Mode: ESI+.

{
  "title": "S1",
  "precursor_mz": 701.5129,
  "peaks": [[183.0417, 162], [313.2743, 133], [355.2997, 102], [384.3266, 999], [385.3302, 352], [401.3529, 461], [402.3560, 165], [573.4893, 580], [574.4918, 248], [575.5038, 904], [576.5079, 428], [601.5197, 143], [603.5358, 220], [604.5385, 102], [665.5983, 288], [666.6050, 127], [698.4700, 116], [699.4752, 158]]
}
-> Composition C39H74O8P+; not identified further. Class: Glycerophospholipids. Eluted at 9.6 min.
Assigned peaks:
  603.5358 C39H71O4+
  601.5197 C39H69O4+
  575.5038 C37H67O4+
  573.4893 C37H65O4+
  355.2997 C25H39O+
  313.2743 C19H37O3+
  183.0417 C5H12O5P+

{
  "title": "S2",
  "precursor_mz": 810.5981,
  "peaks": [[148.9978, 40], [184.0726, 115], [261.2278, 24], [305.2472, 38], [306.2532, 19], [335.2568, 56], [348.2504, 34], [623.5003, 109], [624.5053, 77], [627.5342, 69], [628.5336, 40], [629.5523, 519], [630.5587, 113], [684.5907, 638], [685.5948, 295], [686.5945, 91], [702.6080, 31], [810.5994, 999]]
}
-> Ion C46H85NO8P+, likely [M+H]+ of C46H84NO8P; structure open. This scan alone may not settle the call. Eluted at 9.7 min.
Assigned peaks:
  810.5994 C46H85NO8P+ (precursor)
  684.5907 C44H78NO4+
  627.5342 C41H71O4+
  623.5003 C34H72O7P+
  335.2568 C21H35O3+
  305.2472 C20H33O2+
  184.0726 C5H15NO4P+

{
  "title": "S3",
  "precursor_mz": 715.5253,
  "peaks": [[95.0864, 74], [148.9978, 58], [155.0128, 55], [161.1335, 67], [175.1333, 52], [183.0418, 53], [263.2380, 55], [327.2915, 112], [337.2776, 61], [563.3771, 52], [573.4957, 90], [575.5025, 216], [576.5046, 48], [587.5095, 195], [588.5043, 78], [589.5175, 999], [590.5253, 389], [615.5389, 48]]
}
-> Ion C40H76O8P+, likely [M+H]+ of C40H75O8P; structure open. Class: Glycerophospholipids. Eluted at 9.7 min.
Assigned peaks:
  590.5253 C38H70O4+•
  589.5175 C38H69O4+
  575.5025 C37H67O4+
  263.2380 C18H31O+
  183.0418 C5H12O5P+
  175.1333 C9H19O3+
  95.0864 C7H11+
Candidates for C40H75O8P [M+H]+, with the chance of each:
  0.30 CCCCCC=CCC=CCCCCCCCC(=O)OC(COC(=O)CCCCCCCCCCCCCCCC)COP(=O)(O)OCC
  0.06 CCCCCCC=CCC=CCCCCCCCC(=O)OC(COC(=O)CCCCCCCCCCCCCCC)COP(=O)(O)OCC
  0.64 not listed

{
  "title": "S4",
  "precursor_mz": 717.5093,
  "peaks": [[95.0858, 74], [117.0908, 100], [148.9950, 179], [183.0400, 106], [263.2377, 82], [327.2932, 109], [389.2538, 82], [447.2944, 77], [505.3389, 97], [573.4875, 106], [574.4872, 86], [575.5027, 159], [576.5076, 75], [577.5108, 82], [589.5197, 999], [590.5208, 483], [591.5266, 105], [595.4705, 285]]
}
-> Tentative composition C39H74O9P+. This scan alone may not settle the call. Eluted at 9.8 min.
Assigned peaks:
  595.4705 C32H68O7P+
  589.5197 C38H69O4+
  575.5027 C37H67O4+
  573.4875 C37H65O4+
  263.2377 C18H31O+
  117.0908 C6H13O2+
  95.0858 C7H11+
Candidates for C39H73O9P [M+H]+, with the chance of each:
  0.11 Phosphatidyl ethanol, CCCCCCC=CCCCCCCCC(=O)OC(COC(=O)CCCCCCCC=CCCCCCCCC)COP(=O)(O)OCCO
  0.04 CCCCCC=CCC=CCCCCCCCC(=O)OC(COC(=O)CCCCCCCCCCCCCCC)COP(=O)(O)OCCO (in silico)
  0.85 not listed

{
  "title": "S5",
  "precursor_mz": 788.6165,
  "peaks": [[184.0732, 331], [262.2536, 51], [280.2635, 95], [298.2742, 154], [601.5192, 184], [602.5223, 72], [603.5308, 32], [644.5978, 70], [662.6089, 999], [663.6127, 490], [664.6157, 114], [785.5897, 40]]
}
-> Tentatively the lipid PC 36:1 (C44H86NO8P, [M+H]+). Eluted at 9.8 min.
Assigned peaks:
  662.6089 C42H80NO4+
  644.5978 C42H78NO3+
  298.2742 C18H36NO2+
  280.2635 C18H34NO+
  262.2536 C18H32N+
  184.0732 C5H15NO4P+

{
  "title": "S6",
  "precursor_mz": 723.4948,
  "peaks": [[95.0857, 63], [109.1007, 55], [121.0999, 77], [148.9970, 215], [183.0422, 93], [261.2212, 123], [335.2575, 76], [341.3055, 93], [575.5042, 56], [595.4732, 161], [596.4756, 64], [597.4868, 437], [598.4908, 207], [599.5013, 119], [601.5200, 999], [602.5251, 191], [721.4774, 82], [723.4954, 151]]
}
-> Tentatively CCC=CCC=CCC=CCCCCCCCC(=O)OC(COC(=O)CCCCCCCC=CCC=CCCCCC)COP(=O)(O)OCC or a related isomer (C41H71O8P, [M+H]+). Eluted at 9.8 min.
Assigned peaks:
  723.4954 C41H72O8P+ (precursor)
  601.5200 C39H69O4+
  599.5013 C39H67O4+
  595.4732 C39H63O4+
  575.5042 C37H67O4+
  341.3055 C21H41O3+
  335.2575 C21H35O3+
  261.2212 C18H29O+
  183.0422 C5H12O5P+
  109.1007 C8H13+
  95.0857 C7H11+
Candidates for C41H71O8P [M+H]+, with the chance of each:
  0.34 CCC=CCC=CCC=CCCCCCCCC(=O)OC(COC(=O)CCCCCCCC=CCC=CCCCCC)COP(=O)(O)OCC
  0.06 CCC=CCC=CCC=CCCCCCCCCCC(=O)OC(COC(=O)CCCCCCCC=CCC=CCCC)COP(=O)(O)OCC
  0.60 not listed

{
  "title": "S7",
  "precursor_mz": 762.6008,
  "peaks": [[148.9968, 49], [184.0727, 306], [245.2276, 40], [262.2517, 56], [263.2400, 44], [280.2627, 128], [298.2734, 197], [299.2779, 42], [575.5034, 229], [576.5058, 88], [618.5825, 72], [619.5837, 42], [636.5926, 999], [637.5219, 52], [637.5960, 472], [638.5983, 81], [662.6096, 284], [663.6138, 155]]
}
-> Tentative composition C42H85NO8P+. This spectrum alone may not be enough to confirm it. Eluted at 9.9 min.
Assigned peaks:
  662.6096 C42H80NO4+
  636.5926 C40H78NO4+
  618.5825 C40H76NO3+
  298.2734 C18H36NO2+
  280.2627 C18H34NO+
  184.0727 C5H15NO4P+

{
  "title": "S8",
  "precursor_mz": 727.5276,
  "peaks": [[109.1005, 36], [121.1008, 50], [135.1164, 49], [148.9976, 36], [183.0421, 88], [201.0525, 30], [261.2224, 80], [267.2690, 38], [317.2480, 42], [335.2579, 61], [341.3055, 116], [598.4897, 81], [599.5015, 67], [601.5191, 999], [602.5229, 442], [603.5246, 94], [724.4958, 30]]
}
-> Ion C41H76O8P+, likely [M+H]+ of C41H75O8P; structure open. Class: Glycerophospholipids. Eluted at 9.9 min.
Assigned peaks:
  601.5191 C39H69O4+
  599.5015 C39H67O4+
  341.3055 C21H41O3+
  335.2579 C21H35O3+
  317.2480 C21H33O2+
  183.0421 C5H12O5P+
  135.1164 C10H15+
  121.1008 C9H13+
Candidates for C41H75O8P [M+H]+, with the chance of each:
  0.30 CCC=CCC=CCC=CCCCCCCCC(=O)OC(COC(=O)CCCCCCCCCCCCCCCCC)COP(=O)(O)OCC
  0.05 CCCCCC=CCC=CCCCCCCCCCC(=O)OC(COC(=O)CCCCCCCC=CCCCCCC)COP(=O)(O)OCC
  0.65 not listed

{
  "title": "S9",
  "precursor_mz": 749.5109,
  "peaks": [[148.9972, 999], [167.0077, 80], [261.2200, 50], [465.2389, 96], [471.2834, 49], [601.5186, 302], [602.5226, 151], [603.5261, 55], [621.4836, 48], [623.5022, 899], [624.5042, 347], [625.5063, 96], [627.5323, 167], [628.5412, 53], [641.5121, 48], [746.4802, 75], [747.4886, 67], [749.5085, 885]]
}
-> Ion C41H75NaO8P+, likely [M+Na]+ of C41H75O8P; structure open. Class: Glycerophospholipids. Eluted at 9.9 min.
Assigned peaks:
  749.5085 C41H75NaO8P+ (precursor)
  627.5323 C39H72NaO4+
  471.2834 C23H45NaO6P+
  465.2389 C23H39NaO6P+
  167.0077 C2H9NaO5P+
  148.9972 C2H7NaO4P+
Candidates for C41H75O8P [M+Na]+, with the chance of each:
  0.30 CCC=CCC=CCC=CCCCCCCCC(=O)OC(COC(=O)CCCCCCCCCCCCCCCCC)COP(=O)(O)OCC
  0.10 CCCCCC=CCC=CCC=CCCCCCCC(=O)OC(COC(=O)CCCCCCCCCCCCCCC)COP(=O)(O)OCC
  0.60 not listed

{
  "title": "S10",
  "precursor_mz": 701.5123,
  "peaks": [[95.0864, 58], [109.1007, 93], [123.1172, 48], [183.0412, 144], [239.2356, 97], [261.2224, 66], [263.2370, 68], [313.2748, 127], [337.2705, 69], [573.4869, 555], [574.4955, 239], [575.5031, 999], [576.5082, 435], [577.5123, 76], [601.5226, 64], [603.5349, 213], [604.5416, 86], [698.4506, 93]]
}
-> Tentatively 1-palmitoyl-2-linoleoyl-glycero-3-phosphoethanol, CCCCCC=CCC=CCCCCCCCC(=O)OC(COC(=O)CCCCCCCCCCCCCCC)COP(=O)(O)OCC or a related isomer (C39H73O8P, [M+H]+). Class: Glycerophospholipids. Eluted at 9.9 min.
Assigned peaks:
  603.5349 C39H71O4+
  575.5031 C37H67O4+
  574.4955 C37H66O4+•
  573.4869 C37H65O4+
  313.2748 C19H37O3+
  263.2370 C18H31O+
  183.0412 C5H12O5P+
  123.1172 C9H15+
  109.1007 C8H13+
  95.0864 C7H11+
Candidates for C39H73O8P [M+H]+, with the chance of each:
  0.54 1-palmitoyl-2-linoleoyl-glycero-3-phosphoethanol, CCCCCC=CCC=CCCCCCCCC(=O)OC(COC(=O)CCCCCCCCCCCCCCC)COP(=O)(O)OCC
  0.13 CCCCCC=CCC=CCCCCCCCC(=O)OCC(COP(=O)(O)OCC)OC(=O)CCCCCCCCCCCCCCC
  0.03 CCCCCC=CCC=CCCCCCCCC(=O)OC(COC(=O)C(C)CCCCCCCCCCCCC)COP(=O)(O)OCC
  0.30 not listed

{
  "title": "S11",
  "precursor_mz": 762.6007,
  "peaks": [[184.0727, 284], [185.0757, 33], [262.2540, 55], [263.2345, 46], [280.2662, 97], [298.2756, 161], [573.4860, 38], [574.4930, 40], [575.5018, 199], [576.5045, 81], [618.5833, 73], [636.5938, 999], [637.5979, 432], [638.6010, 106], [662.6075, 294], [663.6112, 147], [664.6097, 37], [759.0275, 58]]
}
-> Tentative composition C42H85NO8P+. This spectrum alone may not be enough to confirm it. Eluted at 9.9 min.
Assigned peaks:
  662.6075 C42H80NO4+
  636.5938 C40H78NO4+
  618.5833 C40H76NO3+
  184.0727 C5H15NO4P+

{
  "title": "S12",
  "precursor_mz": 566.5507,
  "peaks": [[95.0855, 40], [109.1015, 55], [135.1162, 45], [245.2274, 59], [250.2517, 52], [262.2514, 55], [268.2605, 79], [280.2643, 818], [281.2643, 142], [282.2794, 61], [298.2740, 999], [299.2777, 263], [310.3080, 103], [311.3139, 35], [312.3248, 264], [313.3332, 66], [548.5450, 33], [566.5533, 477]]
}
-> Tentative composition C36H72NO3+. This spectrum alone may not be enough to confirm it. Eluted at 9.9 min.
Assigned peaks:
  566.5533 C36H72NO3+ (precursor)
  312.3248 C20H42NO+
  298.2740 C18H36NO2+
  282.2794 C18H36NO+
  280.2643 C18H34NO+
  135.1162 C10H15+
  109.1015 C8H13+
  95.0855 C7H11+

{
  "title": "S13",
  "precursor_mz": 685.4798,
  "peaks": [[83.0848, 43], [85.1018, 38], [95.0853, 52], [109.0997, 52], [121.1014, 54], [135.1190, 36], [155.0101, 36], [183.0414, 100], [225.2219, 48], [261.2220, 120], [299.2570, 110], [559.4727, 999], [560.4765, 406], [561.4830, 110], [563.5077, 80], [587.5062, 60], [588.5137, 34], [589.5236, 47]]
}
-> Tentatively CCC=CCC=CCC=CCCCCCCCC(=O)OC(COC(=O)CCCCCCCCCCCCCC)COP(=O)(O)OCC or a related isomer (C38H69O8P, [M+H]+). Class: Glycerophospholipids. Eluted at 10.0 min.
Assigned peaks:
  559.4727 C36H63O4+
  299.2570 C18H35O3+
  261.2220 C18H29O+
  225.2219 C15H29O+
  183.0414 C5H12O5P+
  121.1014 C9H13+
  95.0853 C7H11+
  83.0848 C6H11+
Candidates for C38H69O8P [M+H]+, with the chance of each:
  0.51 CCC=CCC=CCC=CCCCCCCCC(=O)OC(COC(=O)CCCCCCCCCCCCCC)COP(=O)(O)OCC
  0.49 not listed

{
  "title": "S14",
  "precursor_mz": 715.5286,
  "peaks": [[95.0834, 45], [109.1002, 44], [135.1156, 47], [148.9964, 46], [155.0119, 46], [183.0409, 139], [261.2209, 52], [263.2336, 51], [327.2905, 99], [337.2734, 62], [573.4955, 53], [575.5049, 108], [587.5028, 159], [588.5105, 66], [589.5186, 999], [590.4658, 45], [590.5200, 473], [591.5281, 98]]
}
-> Ion C40H76O8P+, likely [M+H]+ of C40H75O8P; structure open. Class: Glycerophospholipids. Eluted at 10.0 min.
Assigned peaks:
  589.5186 C38H69O4+
  587.5028 C38H67O4+
  575.5049 C37H67O4+
  337.2734 C21H37O3+
  327.2905 C20H39O3+
  261.2209 C18H29O+
  183.0409 C5H12O5P+
  109.1002 C8H13+
Candidates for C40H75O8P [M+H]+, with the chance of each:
  0.30 CCCCCC=CCC=CCCCCCCCC(=O)OC(COC(=O)CCCCCCCCCCCCCCCC)COP(=O)(O)OCC
  0.06 CCCCCCC=CCC=CCCCCCCCC(=O)OC(COC(=O)CCCCCCCCCCCCCCC)COP(=O)(O)OCC
  0.64 not listed

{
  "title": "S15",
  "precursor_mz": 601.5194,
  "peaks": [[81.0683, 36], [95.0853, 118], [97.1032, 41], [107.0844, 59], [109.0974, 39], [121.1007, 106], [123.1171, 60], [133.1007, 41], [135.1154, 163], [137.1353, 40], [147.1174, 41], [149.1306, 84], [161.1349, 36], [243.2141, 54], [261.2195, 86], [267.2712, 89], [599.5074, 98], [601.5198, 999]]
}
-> Tentative composition C39H69O4+. This scan alone may not settle the call. Eluted at 10.1 min.

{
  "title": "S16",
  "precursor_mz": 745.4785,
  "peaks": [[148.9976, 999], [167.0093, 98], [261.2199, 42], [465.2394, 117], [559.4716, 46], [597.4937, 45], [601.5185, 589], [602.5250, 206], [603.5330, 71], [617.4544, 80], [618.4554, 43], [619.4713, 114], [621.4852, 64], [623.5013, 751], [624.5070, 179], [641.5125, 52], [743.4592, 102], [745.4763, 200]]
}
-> Ion C41H71NaO8P+, likely [M+Na]+ of C41H71O8P; structure open. Class: Glycerophospholipids. This scan alone may not settle the call. Eluted at 10.1 min.
Assigned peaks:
  745.4763 C41H71NaO8P+ (precursor)
  623.5013 C39H68NaO4+
  621.4852 C39H66NaO4+
  603.5330 C39H71O4+
  261.2199 C16H30NaO+
  148.9976 C2H7NaO4P+
Candidates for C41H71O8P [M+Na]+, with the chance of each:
  0.30 CCC=CCC=CCC=CCCCCCCCC(=O)OC(COC(=O)CCCCCCCC=CCC=CCCCCC)COP(=O)(O)OCC
  0.70 not listed

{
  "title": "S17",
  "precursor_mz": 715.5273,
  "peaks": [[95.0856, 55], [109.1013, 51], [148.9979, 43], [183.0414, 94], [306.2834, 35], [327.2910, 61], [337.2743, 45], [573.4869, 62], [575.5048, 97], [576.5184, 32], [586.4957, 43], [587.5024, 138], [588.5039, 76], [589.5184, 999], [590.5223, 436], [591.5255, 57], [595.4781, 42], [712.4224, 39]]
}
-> Ion C40H76O8P+, likely [M+H]+ of C40H75O8P; structure open. Class: Glycerophospholipids. Eluted at 10.1 min.
Assigned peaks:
  589.5184 C38H69O4+
  587.5024 C38H67O4+
  575.5048 C37H67O4+
  573.4869 C37H65O4+
  337.2743 C21H37O3+
  183.0414 C5H12O5P+
  109.1013 C8H13+
  95.0856 C7H11+
Candidates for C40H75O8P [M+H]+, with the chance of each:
  0.30 CCCCCC=CCC=CCCCCCCCC(=O)OC(COC(=O)CCCCCCCCCCCCCCCC)COP(=O)(O)OCC
  0.06 CCCCCCC=CCC=CCCCCCCCC(=O)OC(COC(=O)CCCCCCCCCCCCCCC)COP(=O)(O)OCC
  0.64 not listed

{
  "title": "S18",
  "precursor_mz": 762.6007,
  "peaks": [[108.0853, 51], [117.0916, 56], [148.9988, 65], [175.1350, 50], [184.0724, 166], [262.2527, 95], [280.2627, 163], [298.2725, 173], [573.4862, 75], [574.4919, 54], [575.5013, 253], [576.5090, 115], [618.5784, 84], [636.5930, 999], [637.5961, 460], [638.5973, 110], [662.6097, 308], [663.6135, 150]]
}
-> Tentative composition C42H85NO8P+. This spectrum alone may not be enough to confirm it. Eluted at 10.1 min.
Assigned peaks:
  662.6097 C42H80NO4+
  636.5930 C40H78NO4+
  576.5090 C33H71NO4P+
  280.2627 C18H34NO+
  262.2527 C18H32N+
  184.0724 C5H15NO4P+
  148.9988 C4H6O4P+
  117.0916 C6H13O2+

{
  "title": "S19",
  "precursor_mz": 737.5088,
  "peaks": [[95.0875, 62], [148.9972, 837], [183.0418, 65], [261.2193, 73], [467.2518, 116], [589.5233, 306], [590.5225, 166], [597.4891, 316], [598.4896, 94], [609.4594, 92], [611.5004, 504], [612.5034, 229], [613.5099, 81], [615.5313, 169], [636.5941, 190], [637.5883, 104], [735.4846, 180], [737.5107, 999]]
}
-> Tentatively CCCCCC=CCC=CCCCCCCCCCCCC(=O)OC(COC(=O)CCCCCCCCCCCC)COP(=O)(O)OCC or a related isomer (C40H75O8P, [M+Na]+). Class: Glycerophospholipids. Eluted at 10.1 min.
Assigned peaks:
  737.5107 C40H75NaO8P+ (precursor)
  615.5313 C38H72NaO4+
  609.4594 C34H67NaO5P+
  597.4891 C39H65O4+
  467.2518 C23H41NaO6P+
  261.2193 C16H30NaO+
  148.9972 C2H7NaO4P+
Candidates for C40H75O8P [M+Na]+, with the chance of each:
  0.30 CCCCCC=CCC=CCCCCCCCC(=O)OC(COC(=O)CCCCCCCCCCCCCCCC)COP(=O)(O)OCC
  0.07 CCCC=CCC=CCCCCCCCC(=O)OC(COC(=O)CCCCCCCCCCCCCCCCCC)COP(=O)(O)OCC
  0.06 CCCCCC=CCC=CCCCCCCCCCC(=O)OC(COC(=O)CCCCCCCCCCCCCC)COP(=O)(O)OCC
  0.04 CCCCCC=CCC=CCCCCCCCCCCCC(=O)OC(COC(=O)CCCCCCCCCCCC)COP(=O)(O)OCC
  0.53 not listed

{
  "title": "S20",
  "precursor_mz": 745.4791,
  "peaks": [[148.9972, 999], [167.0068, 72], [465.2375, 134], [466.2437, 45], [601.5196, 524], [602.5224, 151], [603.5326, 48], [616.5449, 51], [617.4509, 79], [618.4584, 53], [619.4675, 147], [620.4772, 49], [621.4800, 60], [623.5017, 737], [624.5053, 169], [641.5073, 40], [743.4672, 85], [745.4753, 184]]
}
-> Ion C41H71NaO8P+, likely [M+Na]+ of C41H71O8P; structure open. Class: Glycerophospholipids. This scan alone may not settle the call. Eluted at 10.2 min.
Assigned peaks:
  745.4753 C41H71NaO8P+ (precursor)
  623.5017 C39H68NaO4+
  603.5326 C39H71O4+
  601.5196 C39H69O4+
  465.2375 C23H39NaO6P+
  148.9972 C2H7NaO4P+
Candidates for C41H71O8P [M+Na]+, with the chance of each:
  0.30 CCC=CCC=CCC=CCCCCCCCC(=O)OC(COC(=O)CCCCCCCC=CCC=CCCCCC)COP(=O)(O)OCC
  0.70 not listed

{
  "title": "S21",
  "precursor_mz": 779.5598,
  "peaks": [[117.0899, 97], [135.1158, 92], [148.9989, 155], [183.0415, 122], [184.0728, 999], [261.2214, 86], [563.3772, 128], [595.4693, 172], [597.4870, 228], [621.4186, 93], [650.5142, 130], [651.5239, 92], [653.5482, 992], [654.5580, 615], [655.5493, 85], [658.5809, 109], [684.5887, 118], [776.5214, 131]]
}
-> Unassigned. Eluted at 10.2 min.

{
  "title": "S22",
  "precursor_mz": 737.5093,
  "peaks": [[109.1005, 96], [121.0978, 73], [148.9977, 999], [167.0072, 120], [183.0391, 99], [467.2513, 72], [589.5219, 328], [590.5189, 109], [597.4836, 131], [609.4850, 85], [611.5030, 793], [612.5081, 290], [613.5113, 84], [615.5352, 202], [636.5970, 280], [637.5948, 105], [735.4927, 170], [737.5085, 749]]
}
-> Tentatively CCCCCC=CCC=CCCCCCCCCCCCC(=O)OC(COC(=O)CCCCCCCCCCCC)COP(=O)(O)OCC or a related isomer (C40H75O8P, [M+Na]+). Class: Glycerophospholipids. Eluted at 10.2 min.
Assigned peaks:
  737.5085 C40H75NaO8P+ (precursor)
  467.2513 C23H41NaO6P+
  167.0072 C2H9NaO5P+
  148.9977 C2H7NaO4P+
  109.1005 C8H13+
Candidates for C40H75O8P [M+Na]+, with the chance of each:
  0.30 CCCCCC=CCC=CCCCCCCCC(=O)OC(COC(=O)CCCCCCCCCCCCCCCC)COP(=O)(O)OCC
  0.07 CCCC=CCC=CCCCCCCCC(=O)OC(COC(=O)CCCCCCCCCCCCCCCCCC)COP(=O)(O)OCC
  0.06 CCCCCC=CCC=CCCCCCCCCCC(=O)OC(COC(=O)CCCCCCCCCCCCCC)COP(=O)(O)OCC
  0.04 CCCCCC=CCC=CCCCCCCCCCCCC(=O)OC(COC(=O)CCCCCCCCCCCC)COP(=O)(O)OCC
  0.53 not listed

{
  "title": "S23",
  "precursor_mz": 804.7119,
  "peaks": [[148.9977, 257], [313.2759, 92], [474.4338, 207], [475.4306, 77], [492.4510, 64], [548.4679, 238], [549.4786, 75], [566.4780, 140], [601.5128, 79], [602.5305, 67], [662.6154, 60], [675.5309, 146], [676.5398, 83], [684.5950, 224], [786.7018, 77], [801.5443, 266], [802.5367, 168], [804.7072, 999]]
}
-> Mass differences fit H2O to 786.7018. Eluted at 10.2 min.

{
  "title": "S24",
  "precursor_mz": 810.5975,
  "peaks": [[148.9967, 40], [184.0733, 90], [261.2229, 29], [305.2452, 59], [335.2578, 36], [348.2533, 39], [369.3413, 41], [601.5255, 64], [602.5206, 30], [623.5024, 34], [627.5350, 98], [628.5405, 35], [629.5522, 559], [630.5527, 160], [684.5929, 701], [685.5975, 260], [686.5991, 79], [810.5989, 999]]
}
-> Composition C44H86NNaO8P+; not identified further. This scan alone may not settle the call. Eluted at 10.2 min.
Assigned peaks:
  810.5989 C44H86NNaO8P+ (precursor)
  629.5522 C41H73O4+
  627.5350 C41H71O4+
  348.2533 C21H34NO3+
  335.2578 C21H35O3+
  305.2452 C18H34NaO2+
  148.9967 C2H7NaO4P+

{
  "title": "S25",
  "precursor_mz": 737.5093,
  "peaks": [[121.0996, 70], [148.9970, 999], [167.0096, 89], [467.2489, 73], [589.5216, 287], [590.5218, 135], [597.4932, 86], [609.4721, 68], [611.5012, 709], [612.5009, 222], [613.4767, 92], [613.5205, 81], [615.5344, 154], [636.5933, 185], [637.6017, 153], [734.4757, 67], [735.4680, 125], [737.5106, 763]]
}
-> Tentatively CCCCCC=CCC=CCCCCCCCCCCCC(=O)OC(COC(=O)CCCCCCCCCCCC)COP(=O)(O)OCC or a related isomer (C40H75O8P, [M+Na]+). Class: Glycerophospholipids. Eluted at 10.2 min.
Assigned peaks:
  737.5106 C40H75NaO8P+ (precursor)
  615.5344 C38H72NaO4+
  613.4767 C39H66O3P+
  148.9970 C2H7NaO4P+
Candidates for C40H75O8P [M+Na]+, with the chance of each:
  0.30 CCCCCC=CCC=CCCCCCCCC(=O)OC(COC(=O)CCCCCCCCCCCCCCCC)COP(=O)(O)OCC
  0.07 CCCC=CCC=CCCCCCCCC(=O)OC(COC(=O)CCCCCCCCCCCCCCCCCC)COP(=O)(O)OCC
  0.06 CCCCCC=CCC=CCCCCCCCCCC(=O)OC(COC(=O)CCCCCCCCCCCCCC)COP(=O)(O)OCC
  0.04 CCCCCC=CCC=CCCCCCCCCCCCC(=O)OC(COC(=O)CCCCCCCCCCCC)COP(=O)(O)OCC
  0.53 not listed

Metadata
Source given for the study: food metagenome
Instrument: maXis
Preparation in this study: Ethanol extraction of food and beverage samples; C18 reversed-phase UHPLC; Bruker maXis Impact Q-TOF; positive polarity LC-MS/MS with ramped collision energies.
Material: food and beverage
Method: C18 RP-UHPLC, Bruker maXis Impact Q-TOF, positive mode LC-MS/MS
Extract: ethanol
Title: Global Foodomics dataset 3500
Accession: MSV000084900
